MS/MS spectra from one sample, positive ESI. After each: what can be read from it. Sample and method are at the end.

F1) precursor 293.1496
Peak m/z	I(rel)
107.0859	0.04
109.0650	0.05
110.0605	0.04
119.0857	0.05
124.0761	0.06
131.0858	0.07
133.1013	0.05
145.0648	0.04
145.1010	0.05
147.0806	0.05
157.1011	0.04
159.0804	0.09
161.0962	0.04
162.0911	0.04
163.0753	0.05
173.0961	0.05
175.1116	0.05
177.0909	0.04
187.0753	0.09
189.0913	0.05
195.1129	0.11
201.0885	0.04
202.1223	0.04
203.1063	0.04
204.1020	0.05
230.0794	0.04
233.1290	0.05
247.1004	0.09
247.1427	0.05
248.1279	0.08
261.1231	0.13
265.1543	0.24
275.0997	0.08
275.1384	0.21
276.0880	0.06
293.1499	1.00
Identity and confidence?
Ion formula C15H21N2O4+; adduct and structure open. This scan alone may not settle the call. Confidence 0.91. tR 2.4 min.
Fragment ions: 107.0859 C8H11+; 109.0650 C7H9O+; 110.0605 C6H8NO+; 119.0857 C9H11+; 124.0761 C7H10NO+; 131.0858 C10H11+; 133.1013 C10H13+; 145.0648 C10H9O+; 145.1010 C11H13+; 147.0806 C10H11O+; 157.1011 C12H13+; 159.0804 C11H11O+; 161.0962 C11H13O+; 162.0911 C10H12NO+; 163.0753 C10H11O2+; 173.0961 C12H13O+; 175.1116 C12H15O+; 177.0909 C11H13O2+; 187.0753 C12H11O2+; 189.0913 C12H13O2+; 195.1129 C10H15N2O2+ (loss of C5H6O2); 201.0885 C8H13N2O4+ (loss of C7H8); 204.1020 C12H14NO2+ (loss of C3H7NO2); 233.1290 C13H17N2O2+ (loss of C2H4O2); 293.1499 C15H21N2O4+ precursor
Chance of each structure for C15H20N2O4 [M+H]+: Epiderstatin, CC1CC(C)C(O)=NC1=CC(=O)CC1CC(=O)N=C(O)C1 (16%); Bripiodionen, CC(C)C1OC(=C2C(=O)C(CC(N)=O)N=C2O)C=CC1C (6%); none of these (78%)

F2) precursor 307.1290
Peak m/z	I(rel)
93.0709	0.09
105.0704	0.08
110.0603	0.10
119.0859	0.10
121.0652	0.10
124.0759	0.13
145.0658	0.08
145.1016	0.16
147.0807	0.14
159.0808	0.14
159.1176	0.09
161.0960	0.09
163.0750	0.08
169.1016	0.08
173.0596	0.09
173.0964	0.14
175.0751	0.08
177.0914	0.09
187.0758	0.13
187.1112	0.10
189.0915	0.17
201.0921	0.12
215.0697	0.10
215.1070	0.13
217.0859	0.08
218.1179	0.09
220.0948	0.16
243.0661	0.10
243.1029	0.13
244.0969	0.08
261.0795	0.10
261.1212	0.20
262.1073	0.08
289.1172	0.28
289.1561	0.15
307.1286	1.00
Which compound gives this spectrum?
Best ion formula, uncertain: C15H19N2O5+. This scan alone may not settle the call. Confidence 0.80. tR 2.4 min.
Fragment ions: 93.0709 C7H9+; 105.0704 C8H9+; 110.0603 C6H8NO+; 119.0859 C9H11+; 121.0652 C8H9O+; 124.0759 C7H10NO+; 145.0658 C10H9O+; 145.1016 C11H13+; 147.0807 C10H11O+; 159.0808 C11H11O+; 159.1176 C12H15+; 161.0960 C11H13O+; 163.0750 C10H11O2+; 169.1016 C13H13+; 173.0596 C11H9O2+; 173.0964 C12H13O+; 175.0751 C11H11O2+; 177.0914 C11H13O2+; 187.0758 C12H11O2+; 189.0915 C12H13O2+; 201.0921 C13H13O2+; 215.1070 C14H15O2+ (loss of CH4N2O3); 217.0859 C13H13O3+ (loss of C2H6N2O2); 218.1179 C13H16NO2+ (loss of C2H3NO3); 243.0661 C14H11O4+ (loss of CH8N2O); 244.0969 C14H14NO3+ (loss of CH5NO2); 307.1286 C15H19N2O5+ precursor
Chance of each structure for C15H18N2O5 [M+H]+: COc1ccc(CCN2C(=O)NC(CCC(=O)O)C2=O)cc1 (11%); none of these (89%)

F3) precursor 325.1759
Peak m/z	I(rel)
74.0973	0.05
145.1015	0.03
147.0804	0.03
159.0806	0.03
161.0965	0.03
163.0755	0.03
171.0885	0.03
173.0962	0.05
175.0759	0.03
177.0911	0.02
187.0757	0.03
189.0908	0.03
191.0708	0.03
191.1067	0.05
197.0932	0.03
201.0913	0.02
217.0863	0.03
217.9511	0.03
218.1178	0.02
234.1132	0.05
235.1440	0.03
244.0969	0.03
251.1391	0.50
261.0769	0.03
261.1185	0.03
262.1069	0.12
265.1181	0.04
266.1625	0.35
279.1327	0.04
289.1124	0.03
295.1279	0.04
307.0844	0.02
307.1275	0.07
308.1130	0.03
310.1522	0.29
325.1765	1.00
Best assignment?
Probably not a sample metabolite as such: calcium adduct ion, CaC10H29N4O5+. Confidence 0.70. tR 2.4 min.

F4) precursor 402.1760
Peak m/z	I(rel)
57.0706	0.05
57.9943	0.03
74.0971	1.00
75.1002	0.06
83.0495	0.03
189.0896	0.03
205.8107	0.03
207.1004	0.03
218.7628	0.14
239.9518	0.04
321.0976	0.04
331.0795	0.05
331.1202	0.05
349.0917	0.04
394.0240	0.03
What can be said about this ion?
By mass alone: 74.0971 C4H12N+. Ranked ion formulas (unconfirmed): C18H28NO9+ (score 0.23, explains 35%). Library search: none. tR 2.5 min.

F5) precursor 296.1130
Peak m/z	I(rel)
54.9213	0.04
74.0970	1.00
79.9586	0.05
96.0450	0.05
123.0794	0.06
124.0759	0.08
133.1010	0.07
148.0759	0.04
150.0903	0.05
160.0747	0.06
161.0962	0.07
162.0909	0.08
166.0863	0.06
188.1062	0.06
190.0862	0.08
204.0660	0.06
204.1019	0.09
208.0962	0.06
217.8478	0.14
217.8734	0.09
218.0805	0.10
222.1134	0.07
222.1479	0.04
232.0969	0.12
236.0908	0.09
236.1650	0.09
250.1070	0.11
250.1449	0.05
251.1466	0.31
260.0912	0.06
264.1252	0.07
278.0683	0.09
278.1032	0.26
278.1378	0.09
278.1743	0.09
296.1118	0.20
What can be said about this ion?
Ion formula C14H18NO6+; adduct and structure open. This scan alone may not settle the call. Confidence 0.91. tR 2.5 min.
Fragment ions: 74.0970 C4H12N+; 96.0450 C5H6NO+; 124.0759 C7H10NO+; 133.1010 C10H13+; 148.0759 C9H10NO+; 161.0962 C11H13O+; 162.0909 C10H12NO+; 166.0863 C9H12NO2+; 190.0862 C11H12NO2+; 204.0660 C11H10NO3+ (loss of C3H8O3); 204.1019 C12H14NO2+ (loss of C2H4O4); 222.1134 C12H16NO3+ (loss of C2H2O3); 232.0969 C13H14NO3+ (loss of CH2O2 + H2O); 278.1032 C14H16NO5+ (loss of H2O); 296.1118 C14H18NO6+ precursor
Chance of each structure for C14H17NO6 [M+H]+: O=C(O)CCC(C(=O)O)N1C(=O)C2C3CCC(C3)C2C1=O (15%); none of these (85%)

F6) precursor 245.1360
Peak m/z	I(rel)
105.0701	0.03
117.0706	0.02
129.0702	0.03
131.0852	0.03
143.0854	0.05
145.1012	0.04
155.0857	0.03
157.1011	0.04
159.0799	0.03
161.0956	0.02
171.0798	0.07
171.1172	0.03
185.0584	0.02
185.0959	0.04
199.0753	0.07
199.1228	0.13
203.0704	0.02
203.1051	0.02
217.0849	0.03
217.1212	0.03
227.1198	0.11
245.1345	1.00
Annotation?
By mass alone: 171.1172 C13H15+, 155.0857 C12H11+, 129.0702 C10H9+, 117.0706 C9H9+, 105.0701 C8H9+. No formula scored well. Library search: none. tR 2.5 min.

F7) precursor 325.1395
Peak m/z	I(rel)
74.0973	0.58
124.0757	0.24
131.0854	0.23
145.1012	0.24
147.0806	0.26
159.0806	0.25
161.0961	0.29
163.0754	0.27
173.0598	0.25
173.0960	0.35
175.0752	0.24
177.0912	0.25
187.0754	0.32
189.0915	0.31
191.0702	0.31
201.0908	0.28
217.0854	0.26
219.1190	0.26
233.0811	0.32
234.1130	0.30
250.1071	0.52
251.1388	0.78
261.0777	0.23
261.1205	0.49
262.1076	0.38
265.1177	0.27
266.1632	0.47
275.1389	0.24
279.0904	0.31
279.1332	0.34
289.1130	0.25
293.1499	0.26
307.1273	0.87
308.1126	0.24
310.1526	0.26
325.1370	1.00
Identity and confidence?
Best ion formula, uncertain: C15H21N2O6+. Confidence 0.59. tR 2.5 min.
Fragment ions: 74.0973 C4H12N+; 124.0757 C7H10NO+; 131.0854 C10H11+; 145.1012 C11H13+; 147.0806 C10H11O+; 159.0806 C11H11O+; 161.0961 C11H13O+; 163.0754 C10H11O2+; 173.0598 C11H9O2+; 173.0960 C12H13O+; 175.0752 C11H11O2+; 177.0912 C11H13O2+; 187.0754 C12H11O2+; 189.0915 C12H13O2+; 191.0702 C11H11O3+; 201.0908 C13H13O2+; 233.0811 C13H13O4+ (loss of C2H8N2O2); 234.1130 C13H16NO3+ (loss of C2H5NO3); 261.0777 C14H13O5+ (loss of CH8N2O); 262.1076 C14H16NO4+ (loss of CH5NO2); 325.1370 C15H21N2O6+ precursor

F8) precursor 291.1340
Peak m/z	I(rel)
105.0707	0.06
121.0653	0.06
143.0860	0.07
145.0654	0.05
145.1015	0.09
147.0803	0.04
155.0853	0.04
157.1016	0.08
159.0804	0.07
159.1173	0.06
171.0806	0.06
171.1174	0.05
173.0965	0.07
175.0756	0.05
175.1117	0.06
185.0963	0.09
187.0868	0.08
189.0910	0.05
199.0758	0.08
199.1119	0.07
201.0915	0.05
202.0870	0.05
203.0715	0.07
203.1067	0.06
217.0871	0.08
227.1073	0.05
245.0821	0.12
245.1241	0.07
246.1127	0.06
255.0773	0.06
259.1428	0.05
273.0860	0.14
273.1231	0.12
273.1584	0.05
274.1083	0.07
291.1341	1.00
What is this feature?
Best ion formula, uncertain: C15H19N2O4+. Confidence 0.86. tR 2.5 min.
Fragment ions: 105.0707 C8H9+; 121.0653 C8H9O+; 143.0860 C11H11+; 145.0654 C10H9O+; 145.1015 C11H13+; 147.0803 C10H11O+; 155.0853 C12H11+; 157.1016 C12H13+; 159.0804 C11H11O+; 159.1173 C12H15+; 171.0806 C12H11O+; 171.1174 C13H15+; 173.0965 C12H13O+; 175.0756 C11H11O2+; 175.1117 C12H15O+; 185.0963 C13H13O+; 187.0868 C11H11N2O+; 189.0910 C12H13O2+; 199.0758 C13H11O2+ (loss of C2H8N2O2); 199.1119 C14H15O+ (loss of CH4N2O3); 201.0915 C13H13O2+ (loss of C2H6N2O2); 202.0870 C12H12NO2+ (loss of C3H7NO2); 203.0715 C12H11O3+ (loss of C3H8N2O); 203.1067 C13H15O2+ (loss of C2H4N2O2); 217.0871 C13H13O3+ (loss of C2H6N2O); 245.0821 C14H13O4+ (loss of CH6N2); 246.1127 C14H16NO3+ (loss of CH3NO); 274.1083 C15H16NO4+ (loss of NH3); 291.1341 C15H19N2O4+ precursor

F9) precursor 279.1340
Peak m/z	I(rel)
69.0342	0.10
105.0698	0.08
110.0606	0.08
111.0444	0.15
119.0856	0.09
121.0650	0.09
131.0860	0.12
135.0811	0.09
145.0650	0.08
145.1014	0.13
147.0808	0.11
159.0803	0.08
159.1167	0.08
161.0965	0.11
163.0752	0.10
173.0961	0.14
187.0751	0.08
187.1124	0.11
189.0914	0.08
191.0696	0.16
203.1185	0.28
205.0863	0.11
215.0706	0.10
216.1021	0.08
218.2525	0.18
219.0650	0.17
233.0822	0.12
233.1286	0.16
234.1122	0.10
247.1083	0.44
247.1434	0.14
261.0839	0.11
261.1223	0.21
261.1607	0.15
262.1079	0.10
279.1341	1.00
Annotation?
Best ion formula, uncertain: C14H19N2O4+. Confidence 0.79. tR 2.5 min.
Fragment ions: 69.0342 C4H5O+; 105.0698 C8H9+; 110.0606 C6H8NO+; 111.0444 C6H7O2+; 119.0856 C9H11+; 121.0650 C8H9O+; 131.0860 C10H11+; 135.0811 C9H11O+; 145.0650 C10H9O+; 145.1014 C11H13+; 147.0808 C10H11O+; 159.0803 C11H11O+; 159.1167 C12H15+; 161.0965 C11H13O+; 163.0752 C10H11O2+; 173.0961 C12H13O+; 187.0751 C12H11O2+ (loss of C2H8N2O2); 187.1124 C13H15O+ (loss of CH4N2O3); 189.0914 C12H13O2+ (loss of C2H6N2O2); 203.1185 C12H15N2O+ (loss of C2H4O3); 205.0863 C12H13O3+ (loss of C2H6N2O); 215.0706 C13H11O3+ (loss of CH8N2O); 216.1021 C13H14NO2+ (loss of CH5NO2); 219.0650 C12H11O4+ (loss of C2H8N2); 233.0822 C13H13O4+ (loss of CH6N2); 233.1286 C13H17N2O2+ (loss of CH2O2); 247.1083 C13H15N2O3+ (loss of CH4O); 262.1079 C14H16NO4+ (loss of NH3); 279.1341 C14H19N2O4+ precursor

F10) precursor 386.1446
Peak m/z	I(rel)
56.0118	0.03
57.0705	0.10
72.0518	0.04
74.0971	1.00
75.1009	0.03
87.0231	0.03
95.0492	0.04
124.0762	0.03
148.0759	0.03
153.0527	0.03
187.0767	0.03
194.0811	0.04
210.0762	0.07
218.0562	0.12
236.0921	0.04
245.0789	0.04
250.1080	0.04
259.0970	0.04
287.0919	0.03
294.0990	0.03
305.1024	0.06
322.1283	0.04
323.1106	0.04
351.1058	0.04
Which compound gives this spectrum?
Best ion formula, uncertain: C17H24NO9+. This ion alone may not settle the call. Confidence 0.67. tR 2.5 min.
Fragment ions: 57.0705 C4H9+; 74.0971 C4H12N+; 210.0762 C10H12NO4+; 236.0921 C12H14NO4+; 305.1024 C16H17O6+ (loss of CH7NO3)

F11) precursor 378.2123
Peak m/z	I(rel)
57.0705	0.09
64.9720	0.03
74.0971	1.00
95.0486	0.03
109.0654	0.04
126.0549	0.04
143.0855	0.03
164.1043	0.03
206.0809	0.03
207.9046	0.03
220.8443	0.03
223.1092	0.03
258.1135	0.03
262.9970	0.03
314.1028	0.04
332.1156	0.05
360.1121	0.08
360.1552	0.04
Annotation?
By mass alone: 74.0971 C4H12N+, 57.0705 C4H9+. Ranked ion formulas (unconfirmed): C17H32NO8+ (score 0.33, explains 34%). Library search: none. tR 2.6 min.

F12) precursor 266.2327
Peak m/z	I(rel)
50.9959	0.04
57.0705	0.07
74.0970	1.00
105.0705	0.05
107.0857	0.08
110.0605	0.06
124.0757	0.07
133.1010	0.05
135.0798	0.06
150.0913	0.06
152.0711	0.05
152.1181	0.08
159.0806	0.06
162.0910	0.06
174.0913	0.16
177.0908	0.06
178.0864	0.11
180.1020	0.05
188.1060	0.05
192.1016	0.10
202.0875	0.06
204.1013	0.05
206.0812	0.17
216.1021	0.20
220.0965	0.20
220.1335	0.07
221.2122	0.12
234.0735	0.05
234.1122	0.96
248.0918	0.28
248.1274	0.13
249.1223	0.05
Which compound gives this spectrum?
Best ion formula, uncertain: C13H32NO4+. The call may need more than this one scan. tR 2.6 min.

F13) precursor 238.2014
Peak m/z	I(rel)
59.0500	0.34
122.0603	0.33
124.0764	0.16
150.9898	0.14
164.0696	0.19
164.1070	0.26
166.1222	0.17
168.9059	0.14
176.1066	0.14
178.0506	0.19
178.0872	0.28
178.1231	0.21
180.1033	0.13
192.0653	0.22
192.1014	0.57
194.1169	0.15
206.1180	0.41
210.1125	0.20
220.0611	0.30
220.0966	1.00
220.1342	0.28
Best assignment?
No formula scored well. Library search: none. tR 2.6 min.

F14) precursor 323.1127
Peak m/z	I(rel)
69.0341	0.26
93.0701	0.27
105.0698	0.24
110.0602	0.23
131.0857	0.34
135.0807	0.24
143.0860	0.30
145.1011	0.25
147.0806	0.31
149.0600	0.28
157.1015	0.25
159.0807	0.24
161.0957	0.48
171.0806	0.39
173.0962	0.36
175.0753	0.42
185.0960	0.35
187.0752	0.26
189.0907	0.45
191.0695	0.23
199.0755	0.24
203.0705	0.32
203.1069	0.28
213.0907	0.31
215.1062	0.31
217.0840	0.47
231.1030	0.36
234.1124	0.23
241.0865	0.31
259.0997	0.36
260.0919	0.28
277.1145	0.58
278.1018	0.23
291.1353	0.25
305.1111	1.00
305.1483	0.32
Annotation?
Mass differences fit C6H8O6 to 147.0806. By mass alone: 173.0962 C12H13O+, 171.0806 C12H11O+, 159.0807 C11H11O+, 157.1015 C12H13+, 147.0806 C10H11O+, 143.0860 C11H11+, 135.0807 C9H11O+, 131.0857 C10H11+, 110.0602 C6H8NO+, 105.0698 C8H9+, 93.0701 C7H9+, 69.0341 C4H5O+. No formula scored well. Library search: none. tR 2.6 min.

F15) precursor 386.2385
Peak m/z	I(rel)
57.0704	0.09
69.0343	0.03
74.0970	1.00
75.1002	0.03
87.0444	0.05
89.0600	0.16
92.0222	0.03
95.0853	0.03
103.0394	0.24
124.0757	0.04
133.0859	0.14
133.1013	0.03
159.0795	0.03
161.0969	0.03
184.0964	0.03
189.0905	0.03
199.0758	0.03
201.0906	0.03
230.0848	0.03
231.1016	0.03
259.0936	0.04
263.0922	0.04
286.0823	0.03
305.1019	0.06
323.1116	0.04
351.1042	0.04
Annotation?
Best ion formula, uncertain: C16H36NO9+. Confidence 0.84. tR 2.6 min.
Fragment ions: 57.0704 C4H9+; 87.0444 C4H7O2+; 89.0600 C4H9O2+; 103.0394 C4H7O3+; 133.0859 C6H13O3+

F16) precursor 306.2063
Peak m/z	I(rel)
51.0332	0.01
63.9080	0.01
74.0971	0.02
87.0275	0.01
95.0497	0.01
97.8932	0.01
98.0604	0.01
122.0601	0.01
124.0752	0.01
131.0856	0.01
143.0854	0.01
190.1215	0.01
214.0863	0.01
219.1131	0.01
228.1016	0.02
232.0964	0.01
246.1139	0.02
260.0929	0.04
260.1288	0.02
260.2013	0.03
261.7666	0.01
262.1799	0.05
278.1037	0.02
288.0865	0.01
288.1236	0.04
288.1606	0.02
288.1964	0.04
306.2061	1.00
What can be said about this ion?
Ion formula C18H28NO3+; adduct and structure open. tR 2.6 min.

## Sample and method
Source given for the study: environmental samples
Acquired on: Q Exactive HF
Preparation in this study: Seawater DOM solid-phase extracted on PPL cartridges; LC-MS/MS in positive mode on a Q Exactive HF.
Sample: material: seawater dissolved organic matter; extract: PPL solid-phase extraction; setting: ocean cast 67; method: LC-MS/MS positive mode, Q Exactive HF
Title: LC-MS/MS based non-targeted metabolomics from PPL solid-phase-extracted DOM from EXPORTS
